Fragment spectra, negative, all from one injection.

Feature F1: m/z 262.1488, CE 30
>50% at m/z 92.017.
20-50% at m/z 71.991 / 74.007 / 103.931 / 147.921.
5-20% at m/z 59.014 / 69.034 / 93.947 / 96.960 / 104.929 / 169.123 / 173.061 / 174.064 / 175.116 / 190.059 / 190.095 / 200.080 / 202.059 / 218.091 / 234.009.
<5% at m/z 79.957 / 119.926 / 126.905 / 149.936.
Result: Small ions: 59.014 C2H3O2-. Ranked ion formulas (unconfirmed): C12H24NO3S-, score 0.41.

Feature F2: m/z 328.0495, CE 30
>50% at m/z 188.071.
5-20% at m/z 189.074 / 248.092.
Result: Mass differences fit SO3 to 248.092. Ranked ion formulas (unconfirmed): C13H14NO7S-, score 0.70. The first would be C13H15NO7S as [M-H]-. If C13H14NO7S-: assigned ions: 248.092 C13H14NO4-, 188.071 C11H10NO2-.

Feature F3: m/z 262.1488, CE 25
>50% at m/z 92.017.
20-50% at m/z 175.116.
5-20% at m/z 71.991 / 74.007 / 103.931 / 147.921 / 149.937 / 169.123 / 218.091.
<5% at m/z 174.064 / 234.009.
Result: Ranked ion formulas (unconfirmed): C12H24NO3S-, score 0.55. The first would be C12H25NO3S as [M-H]-. If C12H24NO3S-: assigned ions: 175.116 C9H19OS-, 169.123 C10H17O2-, 92.017 C2H6NOS-, 74.007 C2H4NS-, 71.991 C2H2NS-.

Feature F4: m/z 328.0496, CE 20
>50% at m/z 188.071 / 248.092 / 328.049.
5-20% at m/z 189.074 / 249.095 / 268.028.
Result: Mass differences fit C2H4O2 to 268.028, SO3 to 248.092. Ranked ion formulas (unconfirmed): C13H14NO7S-, score 0.78. The first would be C13H15NO7S as [M-H]-. If C13H14NO7S-: fragment formulas: 268.028 C11H10NO5S-, 248.092 C13H14NO4-, 188.071 C11H10NO2-.

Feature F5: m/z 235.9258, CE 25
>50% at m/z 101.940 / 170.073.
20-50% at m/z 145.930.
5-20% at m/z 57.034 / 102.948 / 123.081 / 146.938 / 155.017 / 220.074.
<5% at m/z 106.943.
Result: Reads as inorganic or metal-containing ion. A better scan would help confirm this.

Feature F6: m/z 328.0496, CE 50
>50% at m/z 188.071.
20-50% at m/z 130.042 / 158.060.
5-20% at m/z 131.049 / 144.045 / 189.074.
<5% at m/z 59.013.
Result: Ranked ion formulas (unconfirmed): C13H14NO7S-, score 0.55. The first would be C13H15NO7S as [M-H]-. If C13H14NO7S-: fragment formulas: 188.071 C11H10NO2-, 158.060 C10H8NO-, 144.045 C9H6NO-, 131.049 C9H7O-, 59.013 C2H3O2-.

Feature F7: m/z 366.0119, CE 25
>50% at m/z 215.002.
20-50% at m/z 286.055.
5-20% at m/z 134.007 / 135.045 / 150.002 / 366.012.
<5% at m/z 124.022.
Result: Mass differences fit SO3 to 286.055. Ranked ion formulas (unconfirmed): C15H12NO6S2-, score 0.77. The first would be C15H13NO6S2 as [M-H]-. If C15H12NO6S2-: main product ions: 286.055 C15H12NO3S-, 215.002 C8H7O5S-, 150.002 C7H4NOS-, 135.045 C8H7O2-, 134.007 C7H4NS-, 124.022 C6H6NS-.

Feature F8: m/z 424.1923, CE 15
>50% at m/z 120.012 [C3H6NO2S-].
5-20% at m/z 113.024 [C5H5O3-] / 259.182 [C16H23N2O-] / 294.885 / 424.192 [C20H30N3O5S- precursor].
Result: Best ion formula, uncertain: C20H30N3O5S-. Class: Carboxylic acids and derivatives.

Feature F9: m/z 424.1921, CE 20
>50% at m/z 120.012 [C3H6NO2S-].
5-20% at m/z 113.024 [C5H5O3-] / 259.182 [C16H23N2O-].
<5% at m/z 294.885.
Result: Best ion formula, uncertain: C20H30N3O5S-.

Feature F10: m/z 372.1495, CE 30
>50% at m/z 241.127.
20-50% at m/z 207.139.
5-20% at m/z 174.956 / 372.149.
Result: Ranked ion formulas (unconfirmed): C17H26NO6S-, score 0.71. The first would be C17H27NO6S as [M-H]-. If C17H26NO6S-: main product ions: 241.127 C13H21O2S-, 207.139 C13H19O2-.

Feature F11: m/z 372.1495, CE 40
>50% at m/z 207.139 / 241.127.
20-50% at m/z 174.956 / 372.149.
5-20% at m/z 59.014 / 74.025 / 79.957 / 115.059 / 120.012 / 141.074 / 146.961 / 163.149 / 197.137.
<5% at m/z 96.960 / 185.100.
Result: Small ions: 163.149 C12H19-, 74.025 C2H4NO2-, 59.014 C2H3O2-. Ranked ion formulas (unconfirmed): C17H26NO6S-, score 0.34.

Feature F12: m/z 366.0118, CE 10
>50% at m/z 366.011 [C15H12NO6S2- precursor].
5-20% at m/z 215.002 [C8H7O5S-].
<5% at m/z 286.055 [C15H12NO3S- loss of SO3].
Result: Best ion formula, uncertain: C15H12NO6S2-.
Ranked candidates for C15H13NO6S2 [M-H]-: 0.15 CC(C)Sc1ccc2c3c(cccc13)C(=O)N(OS(=O)(=O)O)C2=O | 0.10 CC(C)Sc1cc2c3c(cccc3c1)C(=O)N(OS(=O)(=O)O)C2=O | 0.75 not listed

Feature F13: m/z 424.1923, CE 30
>50% at m/z 120.012 [C3H6NO2S-].
20-50% at m/z 259.182 [C16H23N2O-].
5-20% at m/z 113.024 [C5H5O3-] / 164.927.
<5% at m/z 85.029 [C4H5O2-] / 134.097 [C9H12N-] / 344.121.
Result: Best ion formula, uncertain: C20H30N3O5S-.

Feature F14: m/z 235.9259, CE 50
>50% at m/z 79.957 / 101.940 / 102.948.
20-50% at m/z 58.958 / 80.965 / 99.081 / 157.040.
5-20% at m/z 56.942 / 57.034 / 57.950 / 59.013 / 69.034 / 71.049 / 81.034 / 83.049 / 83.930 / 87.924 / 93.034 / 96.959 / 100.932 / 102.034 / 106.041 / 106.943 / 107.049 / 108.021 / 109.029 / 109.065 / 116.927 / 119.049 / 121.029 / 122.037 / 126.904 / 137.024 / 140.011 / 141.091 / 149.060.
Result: Reads as inorganic or metal-containing ion. A better scan would help confirm this.

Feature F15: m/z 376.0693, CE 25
>50% at m/z 296.112 [C18H18NOS- loss of SO3].
20-50% at m/z 376.068 [C18H18NO4S2- precursor].
5-20% at m/z 79.957.
Result: Best ion formula, uncertain: C18H18NO4S2-. A better scan would help confirm this.
Ranked candidates for C18H19NO4S2 [M-H]-: 0.07 CNCCC(c1cccs1)c1ccc2ccccc2c1OS(=O)(=O)O (in silico) | 0.03 CNCCC(c1cccs1)c1ccc(OS(=O)(=O)O)c2ccccc12 (in silico) | 0.90 not listed

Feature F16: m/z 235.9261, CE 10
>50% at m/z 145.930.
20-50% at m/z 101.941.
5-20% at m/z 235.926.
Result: Reads as inorganic or metal-containing ion. A better scan would help confirm this.

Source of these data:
Source given for the study: Homo sapiens
Data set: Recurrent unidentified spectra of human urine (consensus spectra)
